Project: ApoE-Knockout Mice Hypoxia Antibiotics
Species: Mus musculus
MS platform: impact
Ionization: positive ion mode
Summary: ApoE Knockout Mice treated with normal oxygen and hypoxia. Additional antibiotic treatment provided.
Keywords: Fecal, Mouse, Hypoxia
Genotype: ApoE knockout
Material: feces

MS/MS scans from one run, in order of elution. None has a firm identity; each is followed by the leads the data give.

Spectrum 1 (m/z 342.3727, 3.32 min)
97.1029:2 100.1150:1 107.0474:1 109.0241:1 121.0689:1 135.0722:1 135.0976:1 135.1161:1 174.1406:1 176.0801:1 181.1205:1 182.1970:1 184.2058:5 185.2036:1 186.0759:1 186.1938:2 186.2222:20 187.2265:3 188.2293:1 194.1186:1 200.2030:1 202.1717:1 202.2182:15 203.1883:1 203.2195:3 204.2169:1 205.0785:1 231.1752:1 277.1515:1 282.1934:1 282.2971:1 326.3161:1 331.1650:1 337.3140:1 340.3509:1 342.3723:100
Tentative composition C22H48NO+. A better scan would help confirm this.
Peak formulas, by exact mass: 342.3723 precursor; 202.2182 C12H28NO+ (loss of C10H20); 186.2222 C12H28N+ (loss of C10H20O); 184.2058 C12H26N+ (loss of C10H22O)

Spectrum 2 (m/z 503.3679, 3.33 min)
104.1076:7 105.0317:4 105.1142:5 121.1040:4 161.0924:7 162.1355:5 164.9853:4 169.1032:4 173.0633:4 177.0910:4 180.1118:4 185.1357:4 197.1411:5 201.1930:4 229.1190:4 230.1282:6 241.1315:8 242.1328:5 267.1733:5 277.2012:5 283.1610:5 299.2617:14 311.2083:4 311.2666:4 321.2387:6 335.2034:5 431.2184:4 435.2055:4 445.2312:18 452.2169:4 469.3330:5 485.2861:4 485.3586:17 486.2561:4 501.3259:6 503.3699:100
Neutral losses: H2O to 485.3586. By mass alone: 105.1142 C3H13N4+, 104.1076 C5H14NO+. Possible markers: 104.1076 (choline).

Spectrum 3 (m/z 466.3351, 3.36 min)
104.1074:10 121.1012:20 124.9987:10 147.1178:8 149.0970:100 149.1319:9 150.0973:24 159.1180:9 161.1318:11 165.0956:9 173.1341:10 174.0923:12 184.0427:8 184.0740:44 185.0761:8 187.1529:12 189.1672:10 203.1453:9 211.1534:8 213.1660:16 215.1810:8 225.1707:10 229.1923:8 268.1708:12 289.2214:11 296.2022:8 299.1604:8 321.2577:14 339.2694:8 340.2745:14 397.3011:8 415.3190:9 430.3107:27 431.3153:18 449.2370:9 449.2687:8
By mass alone: 159.1180 C12H15+, 149.0970 C10H13O+, 147.1178 C11H15+, 121.1012 C9H13+, 104.1074 C5H14NO+.

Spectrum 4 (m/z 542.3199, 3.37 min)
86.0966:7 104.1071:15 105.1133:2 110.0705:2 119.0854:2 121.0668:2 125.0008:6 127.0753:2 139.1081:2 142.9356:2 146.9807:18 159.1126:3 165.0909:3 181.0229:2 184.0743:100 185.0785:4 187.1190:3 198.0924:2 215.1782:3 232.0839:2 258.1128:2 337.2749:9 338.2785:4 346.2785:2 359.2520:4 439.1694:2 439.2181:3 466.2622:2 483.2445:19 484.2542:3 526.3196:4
Tentative composition C26H50NNaO7P+. Likely class: Glycerophospholipids.
Peak formulas, by exact mass: 337.2749 C21H37O3+; 104.1071 C5H14NO+; 86.0966 C5H12N+

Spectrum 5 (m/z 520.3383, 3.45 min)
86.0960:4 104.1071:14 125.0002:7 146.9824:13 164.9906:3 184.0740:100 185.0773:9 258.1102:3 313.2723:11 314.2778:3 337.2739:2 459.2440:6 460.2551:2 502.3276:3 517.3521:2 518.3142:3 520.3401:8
A weak lead: LPC 18:2, C26H50NO7P, [M+H]+.
Peak formulas, by exact mass: 520.3401 precursor; 313.2723 C19H37O3+; 184.0740 C5H15NO4P+; 125.0002 C2H6O4P+; 104.1071 C5H14NO+; 86.0960 C5H12N+

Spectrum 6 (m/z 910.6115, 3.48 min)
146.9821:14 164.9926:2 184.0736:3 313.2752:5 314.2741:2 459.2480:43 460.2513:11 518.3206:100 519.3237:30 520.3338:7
Tentative composition C48H90NNaO11P+. Another ion of the same compound would help confirm this.
Peak formulas, by exact mass: 518.3206 C24H50NNaO7P+; 313.2752 C19H37O3+; 146.9821 C2H5NaO4P+

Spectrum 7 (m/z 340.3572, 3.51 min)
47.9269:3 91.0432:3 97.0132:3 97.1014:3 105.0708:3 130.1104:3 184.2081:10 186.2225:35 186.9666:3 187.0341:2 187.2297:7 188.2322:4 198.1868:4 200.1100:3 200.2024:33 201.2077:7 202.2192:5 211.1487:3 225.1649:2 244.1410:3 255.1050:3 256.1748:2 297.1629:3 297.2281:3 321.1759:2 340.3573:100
Tentative composition C22H46NO+. A better scan would help confirm this.
Peak formulas, by exact mass: 340.3573 precursor; 200.2024 C12H26NO+ (loss of C10H20); 198.1868 C12H24NO+ (loss of C10H22); 186.2225 C12H28N+ (loss of C10H18O); 97.1014 C7H13+

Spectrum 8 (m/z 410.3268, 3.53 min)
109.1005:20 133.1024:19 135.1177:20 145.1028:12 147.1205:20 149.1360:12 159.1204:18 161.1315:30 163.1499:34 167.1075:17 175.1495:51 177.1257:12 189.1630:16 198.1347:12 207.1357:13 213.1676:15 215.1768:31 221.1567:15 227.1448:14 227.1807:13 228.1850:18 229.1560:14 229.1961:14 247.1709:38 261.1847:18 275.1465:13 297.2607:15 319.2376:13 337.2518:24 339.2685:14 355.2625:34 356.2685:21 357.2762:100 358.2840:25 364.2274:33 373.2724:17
Composition C24H44NO4+; not identified further. A better scan would help confirm this. Some main peaks are unassigned, so the spectrum may be mixed.

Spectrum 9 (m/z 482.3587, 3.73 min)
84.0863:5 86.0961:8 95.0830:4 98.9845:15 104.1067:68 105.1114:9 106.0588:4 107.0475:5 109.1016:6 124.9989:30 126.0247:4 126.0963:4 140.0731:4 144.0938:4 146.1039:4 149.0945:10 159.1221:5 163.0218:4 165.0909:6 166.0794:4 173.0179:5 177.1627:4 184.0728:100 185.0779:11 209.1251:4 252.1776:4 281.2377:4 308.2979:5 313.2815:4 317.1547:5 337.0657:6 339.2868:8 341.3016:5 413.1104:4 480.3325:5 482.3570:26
Tentative composition C24H53NO6P+. Another ion of the same compound would help confirm this.
Peak formulas, by exact mass: 482.3570 precursor; 184.0728 C5H15NO4P+; 165.0909 C10H13O2+; 109.1016 C8H13+; 104.1067 C5H14NO+; 98.9845 H4O4P+; 86.0961 C5H12N+

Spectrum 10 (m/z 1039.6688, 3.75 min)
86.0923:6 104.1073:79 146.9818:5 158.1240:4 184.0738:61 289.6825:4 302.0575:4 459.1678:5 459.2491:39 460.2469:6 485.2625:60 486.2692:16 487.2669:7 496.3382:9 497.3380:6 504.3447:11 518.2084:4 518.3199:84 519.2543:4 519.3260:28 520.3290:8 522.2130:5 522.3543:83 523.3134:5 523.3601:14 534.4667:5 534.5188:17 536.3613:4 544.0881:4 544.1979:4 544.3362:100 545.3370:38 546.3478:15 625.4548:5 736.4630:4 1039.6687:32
Tentative composition C52H101N2O14P2+. Another ion of the same compound would help confirm this.
Peak formulas, by exact mass: 1039.6687 precursor; 504.3447 C26H51NO6P+; 184.0738 C5H15NO4P+; 104.1073 C5H14NO+

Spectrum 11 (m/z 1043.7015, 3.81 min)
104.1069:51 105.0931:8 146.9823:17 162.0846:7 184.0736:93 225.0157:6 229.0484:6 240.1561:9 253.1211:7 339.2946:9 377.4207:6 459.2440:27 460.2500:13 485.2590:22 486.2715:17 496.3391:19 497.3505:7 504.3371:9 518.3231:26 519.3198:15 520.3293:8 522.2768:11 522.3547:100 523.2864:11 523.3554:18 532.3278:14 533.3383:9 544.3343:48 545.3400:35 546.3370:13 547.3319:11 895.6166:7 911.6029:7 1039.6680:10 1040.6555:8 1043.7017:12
Tentative composition C52H105N2O14P2+. A better scan would help confirm this.

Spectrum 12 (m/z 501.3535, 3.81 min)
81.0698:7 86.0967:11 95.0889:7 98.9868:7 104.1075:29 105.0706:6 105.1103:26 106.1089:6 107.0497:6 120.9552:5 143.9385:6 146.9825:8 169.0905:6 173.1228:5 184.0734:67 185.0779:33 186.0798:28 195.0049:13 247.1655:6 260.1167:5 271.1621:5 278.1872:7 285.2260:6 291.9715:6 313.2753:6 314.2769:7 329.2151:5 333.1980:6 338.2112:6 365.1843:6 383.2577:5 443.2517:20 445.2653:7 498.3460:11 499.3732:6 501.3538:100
By mass alone: 107.0497 C7H7O+, 105.0706 C8H9+, 104.1075 C5H14NO+, 86.0967 C5H12N+, 81.0698 C6H9+. Possible markers: 104.1075 (choline).

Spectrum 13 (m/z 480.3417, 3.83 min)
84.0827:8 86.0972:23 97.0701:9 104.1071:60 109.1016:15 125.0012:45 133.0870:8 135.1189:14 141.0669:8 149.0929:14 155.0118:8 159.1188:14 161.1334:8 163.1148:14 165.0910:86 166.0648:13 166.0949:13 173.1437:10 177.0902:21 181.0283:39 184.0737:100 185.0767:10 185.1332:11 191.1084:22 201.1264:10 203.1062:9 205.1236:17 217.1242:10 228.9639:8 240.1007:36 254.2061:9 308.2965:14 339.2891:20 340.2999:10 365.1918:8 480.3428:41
Likely formula C24H50NO6P ([M+H]+, ion C24H51NO6P+). Likely class: Glycerophospholipids. A better scan would help confirm this.
Peak formulas, by exact mass: 480.3428 precursor; 339.2891 C21H39O3+ (loss of C3H12NO3P); 308.2965 C20H38NO+ (loss of C4H13O5P); 240.1007 C8H19NO5P+; 217.1242 C14H17O2+; 205.1236 C13H17O2+; 203.1062 C13H15O2+; 201.1264 C14H17O+; 185.1332 C14H17+; 184.0737 C5H15NO4P+; 177.0902 C11H13O2+; 165.0910 C10H13O2+; 161.1334 C12H17+; 141.0669 C4H14O3P+; 125.0012 C2H6O4P+; 109.1016 C8H13+; 104.1071 C5H14NO+; 86.0972 C5H12N+

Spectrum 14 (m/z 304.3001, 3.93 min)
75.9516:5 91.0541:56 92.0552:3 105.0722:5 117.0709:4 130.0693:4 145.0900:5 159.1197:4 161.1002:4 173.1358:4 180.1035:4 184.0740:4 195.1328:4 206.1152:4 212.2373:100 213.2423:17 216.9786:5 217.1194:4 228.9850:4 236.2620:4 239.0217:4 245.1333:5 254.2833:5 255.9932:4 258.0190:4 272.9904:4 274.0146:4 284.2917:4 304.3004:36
Composition C21H38N+; not identified further. Likely class: Benzene and substituted derivatives. A better scan would help confirm this.
Peak formulas, by exact mass: 304.3004 precursor; 254.2833 C17H36N+ (loss of C4H2); 212.2373 C14H30N+ (loss of C7H8); 91.0541 C7H7+

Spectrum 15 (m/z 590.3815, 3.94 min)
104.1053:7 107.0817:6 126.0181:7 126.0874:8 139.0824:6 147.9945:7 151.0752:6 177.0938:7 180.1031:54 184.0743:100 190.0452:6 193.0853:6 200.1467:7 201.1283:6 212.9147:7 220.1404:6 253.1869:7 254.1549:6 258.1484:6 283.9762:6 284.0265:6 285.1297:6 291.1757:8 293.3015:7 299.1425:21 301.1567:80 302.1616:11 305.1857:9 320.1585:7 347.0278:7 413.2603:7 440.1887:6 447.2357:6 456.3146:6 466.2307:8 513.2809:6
Likely the lipid PC 22:2 (C30H56NO8P, [M+H]+).
Peak formulas, by exact mass: 456.3146 C28H42NO4+ (loss of C2H15O4P); 301.1567 C15H26O4P+; 291.1757 C21H23O+; 285.1297 C21H17O+; 254.1549 C17H20NO+; 201.1283 C14H17O+; 193.0853 C11H13O3+; 184.0743 C5H15NO4P+; 180.1031 C10H14NO2+; 151.0752 C9H11O2+; 126.0181 C5H4NO3+

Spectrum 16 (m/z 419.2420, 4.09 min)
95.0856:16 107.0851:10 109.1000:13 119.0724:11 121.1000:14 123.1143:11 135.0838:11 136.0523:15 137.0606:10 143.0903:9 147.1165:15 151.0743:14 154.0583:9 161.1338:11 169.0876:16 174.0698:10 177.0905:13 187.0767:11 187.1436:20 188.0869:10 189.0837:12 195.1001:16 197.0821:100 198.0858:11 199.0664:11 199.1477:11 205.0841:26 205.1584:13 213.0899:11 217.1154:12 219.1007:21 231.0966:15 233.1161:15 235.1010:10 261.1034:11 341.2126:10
Composition C24H35O6+; not identified further. A better scan would help confirm this.
Peak formulas, by exact mass: 341.2126 C22H29O3+ (loss of C2H6O3); 233.1161 C14H17O3+ (loss of C10H18O3); 219.1007 C13H15O3+; 205.1584 C14H21O+; 199.1477 C15H19+; 197.0821 C10H13O4+; 187.0767 C12H11O2+; 177.0905 C11H13O2+; 161.1338 C12H17+; 147.1165 C11H15+; 137.0606 C8H9O2+; 136.0523 C8H8O2+•; 107.0851 C8H11+; 95.0856 C7H11+
